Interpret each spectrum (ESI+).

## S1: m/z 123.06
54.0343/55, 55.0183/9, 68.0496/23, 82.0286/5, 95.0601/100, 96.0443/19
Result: Unknown. tR 471 s.

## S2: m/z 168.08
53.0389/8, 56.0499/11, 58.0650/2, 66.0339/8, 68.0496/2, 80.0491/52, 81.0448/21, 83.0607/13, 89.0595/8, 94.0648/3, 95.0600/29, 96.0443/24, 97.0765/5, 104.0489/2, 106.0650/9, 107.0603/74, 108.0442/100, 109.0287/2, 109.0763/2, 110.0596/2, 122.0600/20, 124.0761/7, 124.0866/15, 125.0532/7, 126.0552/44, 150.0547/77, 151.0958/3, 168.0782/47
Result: Fragments with one fitting formula: 106.0650 C7H8N+, 89.0595 C4H9O2+, 80.0491 C5H6N+, 66.0339 C4H4N+, 53.0389 C4H5+. tR 473 s.

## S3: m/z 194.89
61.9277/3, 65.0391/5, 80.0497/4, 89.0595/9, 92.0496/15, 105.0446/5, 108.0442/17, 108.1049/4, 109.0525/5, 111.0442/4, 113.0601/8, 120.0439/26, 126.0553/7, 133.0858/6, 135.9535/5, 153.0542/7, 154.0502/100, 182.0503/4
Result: No confident match or formula. tR 474 s.

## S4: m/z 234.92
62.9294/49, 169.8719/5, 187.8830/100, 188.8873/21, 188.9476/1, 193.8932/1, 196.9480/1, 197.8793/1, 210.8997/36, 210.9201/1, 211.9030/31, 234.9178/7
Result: Reads as inorganic or metal-containing ion. tR 475 s.

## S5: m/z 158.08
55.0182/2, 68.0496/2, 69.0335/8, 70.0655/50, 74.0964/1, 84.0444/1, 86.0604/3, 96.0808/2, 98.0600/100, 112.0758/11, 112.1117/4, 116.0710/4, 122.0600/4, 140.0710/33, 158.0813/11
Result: Fragments with one fitting formula: 140.0710 C7H10NO2+, 112.0758 C6H10NO+, 98.0600 C5H8NO+, 70.0655 C4H8N+, 69.0335 C4H5O+. Often a marker: 70.0655 (proline immonium); isomers are possible. tR 476 s.

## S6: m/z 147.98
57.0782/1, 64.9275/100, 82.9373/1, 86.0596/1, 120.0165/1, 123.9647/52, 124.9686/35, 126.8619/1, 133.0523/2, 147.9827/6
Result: Reads as inorganic or metal-containing ion. tR 477 s.

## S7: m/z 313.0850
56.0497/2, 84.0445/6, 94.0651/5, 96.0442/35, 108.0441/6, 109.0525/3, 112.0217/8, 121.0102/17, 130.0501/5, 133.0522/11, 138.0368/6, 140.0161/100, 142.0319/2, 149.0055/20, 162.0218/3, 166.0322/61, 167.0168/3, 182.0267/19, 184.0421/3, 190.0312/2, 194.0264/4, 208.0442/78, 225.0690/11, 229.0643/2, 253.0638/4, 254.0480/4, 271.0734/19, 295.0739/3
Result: Fragments with one fitting formula: 108.0441 C6H6NO+, 96.0442 C5H6NO+, 84.0445 C4H6NO+. tR 477 s.

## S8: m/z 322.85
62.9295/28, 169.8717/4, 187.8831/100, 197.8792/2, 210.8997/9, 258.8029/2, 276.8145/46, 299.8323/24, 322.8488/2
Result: Reads as inorganic or metal-containing ion. tR 477 s.

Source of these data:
Sample origin: Homo sapiens
Acquired on: Q Exactive
Study design: Spot urine samples from patients in a resistant hypertension study were profiled by LC-MS/MS to validate screening for antihypertensive drugs and to annotate endogenous molecular families. The samples are observational with no intervention group; a pooled sample is also included.
Material: urine
Smoking: ExSmoker
Method: pHILIC, Q Exactive, positive mode MS/MS
Clinical group: resistant hypertension patients
Extract: chloroform/methanol/water (1:3:1)
Study: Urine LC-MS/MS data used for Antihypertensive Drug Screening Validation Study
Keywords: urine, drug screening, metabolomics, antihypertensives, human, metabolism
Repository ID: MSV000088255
